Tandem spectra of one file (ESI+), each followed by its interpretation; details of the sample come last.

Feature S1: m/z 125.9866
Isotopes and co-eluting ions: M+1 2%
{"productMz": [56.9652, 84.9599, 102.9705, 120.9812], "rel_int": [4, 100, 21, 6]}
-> Likely calcium adduct ion: CaC3H4NO2+. Retention time: 628 s. CE 30.

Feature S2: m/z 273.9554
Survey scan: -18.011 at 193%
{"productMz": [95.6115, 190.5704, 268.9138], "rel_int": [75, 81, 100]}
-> Likely inorganic or metal-containing ion. A better scan would help confirm this. Retention time: 628 s. CE 30.

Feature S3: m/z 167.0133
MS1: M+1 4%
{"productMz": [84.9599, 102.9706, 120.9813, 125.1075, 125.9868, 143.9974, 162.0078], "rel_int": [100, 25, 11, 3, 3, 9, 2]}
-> Likely inorganic or metal-containing ion. Retention time: 628 s. CE 30.

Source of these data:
Sample origin: Homo sapiens
Mass spectrometer: Thermo Q Exactive Plus Orbitrap
Method: HILIC, positive mode
Time: time point 20
Material: jejunum lumen supernatant
Sample: factor: Time point 20
Study: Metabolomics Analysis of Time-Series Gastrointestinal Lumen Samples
